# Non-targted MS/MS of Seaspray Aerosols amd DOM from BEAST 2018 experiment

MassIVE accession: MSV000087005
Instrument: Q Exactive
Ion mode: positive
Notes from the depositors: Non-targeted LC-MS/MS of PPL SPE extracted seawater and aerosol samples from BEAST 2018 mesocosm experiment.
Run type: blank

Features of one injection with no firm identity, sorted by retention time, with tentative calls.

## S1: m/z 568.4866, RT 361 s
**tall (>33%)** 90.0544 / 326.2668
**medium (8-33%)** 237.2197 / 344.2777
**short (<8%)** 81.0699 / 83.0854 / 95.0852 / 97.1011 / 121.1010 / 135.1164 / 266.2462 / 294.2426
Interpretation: C34H66NO5+; most likely C34H65NO5 as [M+H]+. No structure assigned. Class: Carboxylic acids and derivatives. Estimated probability 0.99.
Peaks:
  m/z 344.2777 C19H38NO4+
  m/z 326.2668 C19H36NO3+
  m/z 266.2462 C17H32NO+
  m/z 237.2197 C16H29O+
  m/z 135.1164 C10H15+
  m/z 121.1010 C9H13+
  m/z 97.1011 C7H13+
  m/z 95.0852 C7H11+
  m/z 90.0544 C3H8NO2+
  m/z 83.0854 C6H11+
  m/z 81.0699 C6H9+
Chance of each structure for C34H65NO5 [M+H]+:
  COC(=O)CNC(=O)CC(CCCCCCCCCCC(C)C)OC(=O)CCCCCCCCCCCC(C)C (in silico): 8%
  CCCCCCCCCCCCCC(CC(=O)NCC(=O)OC)OC(=O)CCCCCCCCCCCC(C)C (in silico): 7%
  other: 85%

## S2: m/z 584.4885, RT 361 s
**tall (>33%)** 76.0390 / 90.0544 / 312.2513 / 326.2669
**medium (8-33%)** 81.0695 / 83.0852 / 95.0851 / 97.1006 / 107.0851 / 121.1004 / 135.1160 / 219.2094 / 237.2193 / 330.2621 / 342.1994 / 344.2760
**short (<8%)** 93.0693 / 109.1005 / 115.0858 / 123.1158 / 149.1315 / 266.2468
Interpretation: Ion formula probably C34H66NO6+. A better scan would help confirm this. Estimated probability 0.82.
Peaks:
  m/z 344.2760 C19H38NO4+
  m/z 330.2621 C18H36NO4+
  m/z 326.2669 C19H36NO3+
  m/z 312.2513 C18H34NO3+
  m/z 266.2468 C17H32NO+
  m/z 237.2193 C16H29O+
  m/z 219.2094 C16H27+
  m/z 149.1315 C11H17+
  m/z 135.1160 C10H15+
  m/z 123.1158 C9H15+
  m/z 121.1004 C9H13+
  m/z 109.1005 C8H13+
  m/z 107.0851 C8H11+
  m/z 97.1006 C7H13+
  m/z 95.0851 C7H11+
  m/z 93.0693 C7H9+
  m/z 90.0544 C3H8NO2+
  m/z 83.0852 C6H11+
  m/z 81.0695 C6H9+
  m/z 76.0390 C2H6NO2+

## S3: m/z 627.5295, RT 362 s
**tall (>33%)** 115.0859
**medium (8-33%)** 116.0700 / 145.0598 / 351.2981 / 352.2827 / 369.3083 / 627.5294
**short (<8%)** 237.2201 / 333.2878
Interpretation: C36H71N2O6+; most likely C36H70N2O6 as [M+H]+. No structure assigned. Class: Carboxylic acids and derivatives. Estimated probability 0.88.
Peaks:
  m/z 627.5294 C36H71N2O6+ precursor
  m/z 369.3083 C21H41N2O3+
  m/z 352.2827 C21H38NO3+
  m/z 351.2981 C21H39N2O2+
  m/z 333.2878 C21H37N2O+
  m/z 237.2201 C16H29O+
  m/z 145.0598 C5H9N2O3+
  m/z 116.0700 C5H10NO2+
  m/z 115.0859 C5H11N2O+
